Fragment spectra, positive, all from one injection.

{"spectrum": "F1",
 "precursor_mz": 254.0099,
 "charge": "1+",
 "peak_list": [[53.0073,4],[174.0529,100,"C8H9NNaO2+ (SO3 lost)"],[254.0110,43,"C8H9NNaO5S+ (precursor)"]]}
-> Likely Paracetamol sulfate, CC(=O)Nc1ccc(OS(=O)(=O)O)cc1 (C8H9NO5S, [M+Na]+). Another ion of the same compound would help confirm this. Observed at 99 s. CE 30.

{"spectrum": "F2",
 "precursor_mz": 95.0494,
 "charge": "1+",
 "peak_list": [[67.0543,28,"C5H7+ (CO lost)"],[70.8919,12],[90.9361,10],[95.0495,100,"C6H7O+ (precursor)"]]}
-> Best ion formula, uncertain: C6H7O+. Observed at 98 s. CE 30.

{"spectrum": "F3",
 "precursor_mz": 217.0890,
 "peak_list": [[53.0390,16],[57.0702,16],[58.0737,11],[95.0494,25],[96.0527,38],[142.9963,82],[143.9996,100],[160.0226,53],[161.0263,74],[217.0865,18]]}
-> Probably not a sample metabolite as such: magnesium adduct ion, MgC4H16N3O4Na+. Observed at 107 s. CE 30.

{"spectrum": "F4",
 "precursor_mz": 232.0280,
 "peak_list": [[110.0603,12,"C6H8NO+ (C2H2O4S lost)"],[152.0709,100,"C8H10NO2+ (piece *Oc1ccc(NC(C)=O)cc1)"],[158.0269,2],[159.0307,3],[215.0930,3],[232.0279,21,"C8H10NO5S+ (precursor)"]]}
-> Likely Paracetamol sulfate, CC(=O)Nc1ccc(OS(=O)(=O)O)cc1 (C8H9NO5S, [M+H]+). Observed at 98 s. CE 30.
Structure candidates for C8H9NO5S [M+H]+, most likely first: Paracetamol sulfate, CC(=O)Nc1ccc(OS(=O)(=O)O)cc1, p=86%; other, p=14%

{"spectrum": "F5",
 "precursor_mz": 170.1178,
 "peak_list": [[83.0856,35,"C6H11+ (C3H5NO2 lost)"],[92.0496,20,"C6H6N+ (C3H10O2 lost)"],[97.1014,55,"C7H13+ (C2H3NO2 lost)"],[107.0856,39,"C8H11+ (CH5NO2 lost)"],[110.0239,62],[124.1125,20,"C8H14N+ (CH2O2 lost)"],[125.0965,50,"C8H13O+ (CH3NO lost)"],[135.0808,28,"C9H11O+ (H2O + NH3 lost)"],[153.0916,29,"C9H13O2+ (NH3 lost)"],[170.1178,100,"C9H16NO2+ (precursor)"]]}
-> Composition C9H16NO2+; not identified further. The spectrum may be mixed. Observed at 102 s. CE 30.

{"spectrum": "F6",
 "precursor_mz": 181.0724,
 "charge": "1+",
 "peak_list": [[68.0908,1],[82.9125,1],[123.0806,2],[124.0507,10,"C5H6N3O+ (C2H3NO lost)"],[138.0665,2,"C6H8N3O+ (HNCO lost)"],[142.0611,3,"C5H8N3O2+ (C2HN lost)"],[181.0723,100,"C7H9N4O2+ (precursor)"]]}
-> Likely Theophylline, Cn1c(=O)c2[nH]cnc2n(C)c1=O (C7H8N4O2, [M+H]+). Likely class: Imidazopyrimidines. Observed at 110 s. CE 30.
Structure candidates for C7H8N4O2 [M+H]+, most likely first: Theophylline, Cn1c(=O)c2[nH]cnc2n(C)c1=O, p=73%; Paraxanthine, Cn1c(O)nc2ncn(C)c2c1=O, p=9%; 1,9-dimethyl-3H-purine-2,6-dione, Cn1c(=O)[nH]c2c(ncn2C)c1=O, p=4%; other, p=14%

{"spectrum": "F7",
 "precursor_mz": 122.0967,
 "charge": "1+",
 "peak_list": [[79.0545,1,"C6H7+ (C2H5N lost)"],[107.0732,1,"C7H9N+•"],[122.0967,100,"C8H12N+ (precursor)"]]}
-> Likely formula C8H11N ([M+H]+, ion C8H12N+). A better scan would help confirm this. Observed at 102 s. CE 30.
Structure candidates for C8H11N [M+H]+, most likely first: 2,4,6-Trimethylpyridine, Cc1cc(C)nc(C)c1, p=37%; 2,6-Xylidine, Cc1cccc(C)c1N, p=5%; other, p=58%

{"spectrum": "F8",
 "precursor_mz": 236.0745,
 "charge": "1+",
 "peak_list": [[66.9384,5],[82.0678,5],[92.9708,6],[117.1168,6],[141.0007,27,"C6H5O2S+ (C6H9N lost)"],[161.0552,6],[219.0480,100,"C12H11O2S+ (NH3 lost)"]]}
-> Best ion formula, uncertain: C12H14NO2S+. Observed at 87 s. CE 30.

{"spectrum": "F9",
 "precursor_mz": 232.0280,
 "peak_list": [[110.0603,11,"C6H8NO+ (C2H2O4S lost)"],[152.0709,100,"C8H10NO2+ (piece *Oc1ccc(NC(C)=O)cc1)"],[232.0281,19,"C8H10NO5S+ (precursor)"]]}
-> Likely Paracetamol sulfate, CC(=O)Nc1ccc(OS(=O)(=O)O)cc1 (C8H9NO5S, [M+H]+). Likely class: Organic sulfuric acids and derivatives. Observed at 105 s. CE 30.
Structure candidates for C8H9NO5S [M+H]+, most likely first: Paracetamol sulfate, CC(=O)Nc1ccc(OS(=O)(=O)O)cc1, p=86%; other, p=14%

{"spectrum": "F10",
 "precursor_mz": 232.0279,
 "peak_list": [[110.0602,11,"C6H8NO+ (C2H2O4S lost)"],[141.0013,4],[142.0044,6],[152.0710,100,"C8H10NO2+ (piece *Oc1ccc(NC(C)=O)cc1)"],[158.0273,6,"C6H8NO2S+ (C2H2O3 lost)"],[159.0310,9],[215.0933,11],[232.0279,19,"C8H10NO5S+ (precursor)"]]}
-> Likely Paracetamol sulfate, CC(=O)Nc1ccc(OS(=O)(=O)O)cc1 (C8H9NO5S, [M+H]+). Likely class: Organic sulfuric acids and derivatives. The spectrum may be mixed. Observed at 94 s. CE 30.
Structure candidates for C8H9NO5S [M+H]+, most likely first: Paracetamol sulfate, CC(=O)Nc1ccc(OS(=O)(=O)O)cc1, p=86%; other, p=14%

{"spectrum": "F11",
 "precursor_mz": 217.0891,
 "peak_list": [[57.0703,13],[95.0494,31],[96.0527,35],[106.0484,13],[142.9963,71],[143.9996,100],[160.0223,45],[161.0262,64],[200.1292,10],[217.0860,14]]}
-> Probably not a sample metabolite as such: magnesium adduct ion, MgC4H16N3O4Na+. Observed at 84 s. CE 30.

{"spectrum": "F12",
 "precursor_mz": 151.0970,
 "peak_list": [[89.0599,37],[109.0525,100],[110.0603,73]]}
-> By mass alone: 89.0599 C4H9O2+. Commonly read as 89.0599 (polyethylene glycol unit), though other structures fit. Observed at 84 s. CE 30.

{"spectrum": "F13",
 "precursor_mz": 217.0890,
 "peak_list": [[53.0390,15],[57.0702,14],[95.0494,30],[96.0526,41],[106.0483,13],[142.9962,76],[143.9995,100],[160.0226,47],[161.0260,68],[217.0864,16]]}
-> Probably not a sample metabolite as such: magnesium adduct ion, MgC4H16N3O4Na+. Observed at 87 s. CE 30.

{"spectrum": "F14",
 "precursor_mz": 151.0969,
 "peak_list": [[89.0599,100,"C4H9O2+ (piece *CCOCCO)"],[109.0526,15],[109.0762,6],[133.0755,3],[151.0981,3,"C6H15O4+ (precursor)"]]}
-> Likely Triethylene glycol, OCCOCCOCCO (C6H14O4, [M+H]+). Observed at 93 s. CE 30.
Structure candidates for C6H14O4 [M+H]+, most likely first: Triethylene glycol, OCCOCCOCCO, p=75%; other, p=25%

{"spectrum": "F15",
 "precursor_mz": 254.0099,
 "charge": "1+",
 "peak_list": [[174.0529,100,"C8H9NNaO2+ (SO3 lost)"],[254.0101,31,"C8H9NNaO5S+ (precursor)"]]}
-> Best ion formula, uncertain: C8H9NNaO5S+. Observed at 90 s. CE 30.
Structure candidates for C8H9NO5S [M+Na]+, most likely first: Paracetamol sulfate, CC(=O)Nc1ccc(OS(=O)(=O)O)cc1, p=38%; other, p=62%

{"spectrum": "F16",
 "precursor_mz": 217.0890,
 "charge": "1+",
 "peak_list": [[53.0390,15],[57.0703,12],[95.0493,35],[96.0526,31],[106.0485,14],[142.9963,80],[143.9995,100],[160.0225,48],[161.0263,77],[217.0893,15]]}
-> Probably not a sample metabolite as such: magnesium adduct ion, MgC4H16N3O4Na+. Observed at 100 s. CE 30.

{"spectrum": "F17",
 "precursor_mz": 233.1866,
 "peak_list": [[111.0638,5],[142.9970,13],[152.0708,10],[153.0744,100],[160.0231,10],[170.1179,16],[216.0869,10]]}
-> Best ion formula, uncertain: C11H25N2O3+. A better scan would help confirm this. Some main peaks are unassigned, so the spectrum may be mixed. The spectrum may be mixed. Observed at 105 s. CE 30.

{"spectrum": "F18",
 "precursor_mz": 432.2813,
 "peak_list": [[87.0443,4],[89.0599,100,"C4H9O2+ (piece *CCOCCO)"],[107.0704,3],[119.0859,3],[133.0862,64,"C6H13O3+ (piece *CCOCCOCCO)"],[177.1126,18,"C8H17O4+ (piece *CCOCCOCCOCCO)"],[221.1388,3],[415.2547,25,"C18H39O10+ (NH3 lost)"]]}
-> Likely Nonaethylene glycol, OCCOCCOCCOCCOCCOCCOCCOCCOCCO (C18H38O10, [M+NH4]+). Observed at 109 s. CE 30.
Structure candidates for C18H38O10 [M+NH4]+, most likely first: Nonaethylene glycol, OCCOCCOCCOCCOCCOCCOCCOCCOCCO, p=88%; other, p=12%

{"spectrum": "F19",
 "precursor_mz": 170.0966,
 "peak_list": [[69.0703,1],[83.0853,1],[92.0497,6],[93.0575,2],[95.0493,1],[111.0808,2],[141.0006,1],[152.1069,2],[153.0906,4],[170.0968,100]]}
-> Composition C12H12N+; not identified further. May be an in-source fragment. Observed at 87 s. CE 30.

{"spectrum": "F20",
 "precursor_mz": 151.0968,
 "peak_list": [[89.0599,100,"C4H9O2+ (C2H6O2 lost)"],[93.0701,2],[107.0706,2],[109.0528,8],[151.0968,2,"C6H15O4+ (precursor)"]]}
-> Tentatively Triethylene glycol, OCCOCCOCCO or a related isomer (C6H14O4, [M+H]+). Observed at 100 s. CE 30.
Structure candidates for C6H14O4 [M+H]+, most likely first: Triethylene glycol, OCCOCCOCCO, p=46%; other, p=54%

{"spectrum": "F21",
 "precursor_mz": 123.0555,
 "peak_list": [[80.0496,9,"C5H6N+ (HNCO lost)"],[81.0700,2],[96.0444,2,"C5H6NO+ (HCN lost)"],[123.0556,100,"C6H7N2O+ (precursor)"]]}
-> Likely Nicotinamide, NC(=O)c1cccnc1 (C6H6N2O, [M+H]+). Likely class: Pyridines and derivatives. The spectrum may be mixed. Observed at 109 s. CE 30.
Structure candidates for C6H6N2O [M+H]+, most likely first: Nicotinamide, NC(=O)c1cccnc1, p=89%; Isonicotinamide, NC(=O)c1ccncc1, p=5%; other, p=6%

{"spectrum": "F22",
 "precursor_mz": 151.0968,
 "peak_list": [[62.9054,3],[89.0599,100,"C4H9O2+ (C2H6O2 lost)"],[95.0853,3],[107.0703,3],[109.0525,39],[110.0604,3],[151.0981,3,"C6H15O4+ (precursor)"]]}
-> Likely formula C6H14O4 ([M+H]+, ion C6H15O4+). Observed at 88 s. CE 30.
Structure candidates for C6H14O4 [M+H]+, most likely first: Triethylene glycol, OCCOCCOCCO, p=42%; other, p=58%

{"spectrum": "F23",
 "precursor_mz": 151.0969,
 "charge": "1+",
 "peak_list": [[81.0698,2],[89.0599,100,"C4H9O2+ (piece *CCOCCO)"],[95.0858,3],[107.0851,8],[109.0653,2],[123.0813,2],[151.0968,3,"C6H15O4+ (precursor)"]]}
-> Likely Triethylene glycol, OCCOCCOCCO (C6H14O4, [M+H]+). Observed at 81 s. CE 30.
Structure candidates for C6H14O4 [M+H]+, most likely first: Triethylene glycol, OCCOCCOCCO, p=76%; other, p=24%

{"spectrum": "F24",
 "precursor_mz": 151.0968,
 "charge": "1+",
 "peak_list": [[89.0599,100,"C4H9O2+ (piece *CCOCCO)"],[107.0708,4,"C4H11O3+ (C2H4O lost)"],[133.0862,2],[151.0940,7]]}
-> Likely Triethylene glycol, OCCOCCOCCO (C6H14O4, [M+H]+). Likely class: Organooxygen compounds. Observed at 110 s. CE 30.
Structure candidates for C6H14O4 [M+H]+, most likely first: Triethylene glycol, OCCOCCOCCO, p=81%; other, p=19%

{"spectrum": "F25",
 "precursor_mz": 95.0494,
 "peak_list": [[67.0543,24,"C5H7+ (CO lost)"],[77.8827,13],[95.0495,100,"C6H7O+ (precursor)"]]}
-> Composition C6H7O+; not identified further. A better scan would help confirm this. Observed at 94 s. CE 30.

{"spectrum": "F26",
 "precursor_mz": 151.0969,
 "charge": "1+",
 "peak_list": [[89.0599,100,"C4H9O2+ (piece *CCOCCO)"],[107.0701,4,"C4H11O3+ (C2H4O lost)"],[133.0867,2],[151.0974,4,"C6H15O4+ (precursor)"]]}
-> Likely Triethylene glycol, OCCOCCOCCO (C6H14O4, [M+H]+). Observed at 106 s. CE 30.
Structure candidates for C6H14O4 [M+H]+, most likely first: Triethylene glycol, OCCOCCOCCO, p=81%; other, p=19%

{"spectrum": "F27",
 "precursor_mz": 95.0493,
 "peak_list": [[53.0389,15,"C4H5+ (C2H2O lost)"],[67.0546,73,"C5H7+ (CO lost)"],[95.0494,100,"C6H7O+ (precursor)"]]}
-> Likely formula C6H6O ([M+H]+, ion C6H7O+). Observed at 86 s. CE 30.
Structure candidates for C6H6O [M+H]+, most likely first: Phenol, Oc1ccccc1, p=40%; bicyclo[2.2.0]hex-5-en-2-one, O=C1CC2C=CC12, p=4%; other, p=56%

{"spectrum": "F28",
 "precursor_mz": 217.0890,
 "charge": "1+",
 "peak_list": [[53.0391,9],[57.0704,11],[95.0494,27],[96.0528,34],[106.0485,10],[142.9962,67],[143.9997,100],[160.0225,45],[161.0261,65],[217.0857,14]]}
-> Probably not a sample metabolite as such: magnesium adduct ion, MgC4H16N3O4Na+. Observed at 97 s. CE 30.

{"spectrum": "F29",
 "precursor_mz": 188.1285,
 "peak_list": [[83.0855,12,"C6H11+ (C3H7NO3 lost)"],[97.1013,15,"C7H13+ (C2H5NO3 lost)"],[100.0757,5,"C5H10NO+ (C4H8O2 lost)"],[107.0859,20,"C8H11+ (CH7NO3 lost)"],[110.0238,28],[125.0966,29,"C8H13O+ (CH5NO2 lost)"],[135.0807,18,"C9H11O+ (2 H2O + NH3 lost)"],[142.1232,18,"C8H16NO+ (CH2O2 lost)"],[153.0914,19,"C9H13O2+ (H2O + NH3 lost)"],[170.1180,100,"C9H16NO2+ (H2O lost)"]]}
-> [M+H]+ of C9H17NO3; best candidate, uncertain: 9-amino-9-oxononanoic acid, NC(=O)CCCCCCCC(=O)O. Observed at 105 s. CE 30.
Structure candidates for C9H17NO3 [M+H]+, most likely first: 9-amino-9-oxononanoic acid, NC(=O)CCCCCCCC(=O)O, p=51%; 8-amino-7-oxononanoic acid, CC(N)C(=O)CCCCCC(=O)O, p=7%; 8-amino-2-methyl-8-oxooctanoic acid, CC(CCCCCC(N)=O)C(=O)O, p=5%; other, p=37%

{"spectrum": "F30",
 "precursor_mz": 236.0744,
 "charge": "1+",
 "peak_list": [[55.0154,7],[108.9064,6],[141.0004,15,"C6H5O2S+ (C6H9N lost)"],[199.9530,14],[219.0479,100,"C12H11O2S+ (NH3 lost)"]]}
-> Best ion formula, uncertain: C12H14NO2S+. Observed at 97 s. CE 30.

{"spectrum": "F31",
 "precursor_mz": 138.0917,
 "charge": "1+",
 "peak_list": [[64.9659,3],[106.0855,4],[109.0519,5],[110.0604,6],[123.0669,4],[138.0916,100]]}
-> Likely formula C8H11NO ([M+H]+, ion C8H12NO+). Observed at 89 s. CE 30.

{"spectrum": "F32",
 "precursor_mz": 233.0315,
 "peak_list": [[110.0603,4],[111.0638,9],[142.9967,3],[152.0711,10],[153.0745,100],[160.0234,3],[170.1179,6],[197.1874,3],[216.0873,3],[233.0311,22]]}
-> Composition C8H10NO5S+; not identified further. The selected precursor is its M+1 isotope peak. The spectrum may be mixed. Observed at 104 s. CE 30.

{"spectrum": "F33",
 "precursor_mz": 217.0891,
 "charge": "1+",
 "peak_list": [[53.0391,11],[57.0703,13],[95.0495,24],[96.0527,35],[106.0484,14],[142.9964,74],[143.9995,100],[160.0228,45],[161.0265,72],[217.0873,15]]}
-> Probably not a sample metabolite as such: magnesium adduct ion, MgC4H16N3O4Na+. Observed at 94 s. CE 30.

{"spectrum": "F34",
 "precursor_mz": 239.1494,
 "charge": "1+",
 "peak_list": [[67.9412,3],[89.0598,100,"C4H9O2+ (piece *CCOCCO)"],[107.0700,3],[133.0864,49,"C6H13O3+ (piece *CCOCCOCCO)"],[177.1121,5,"C8H17O4+ (piece *CCOCCOCCOCCO)"],[193.7942,3],[232.9940,3],[239.1503,5,"C10H23O6+ (precursor)"]]}
-> Likely pentaethylene glycol, OCCOCCOCCOCCOCCO (C10H22O6, [M+H]+). Observed at 104 s. CE 30.
Structure candidates for C10H22O6 [M+H]+, most likely first: pentaethylene glycol, OCCOCCOCCOCCOCCO, p=90%; other, p=10%

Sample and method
Source: Homo sapiens
MS platform: Thermo Q Exactive Plus Orbitrap
Sample metadata: material: jejunum lumen supernatant; time: time point 5; method: HILIC, positive mode; factor: Time point 5
Data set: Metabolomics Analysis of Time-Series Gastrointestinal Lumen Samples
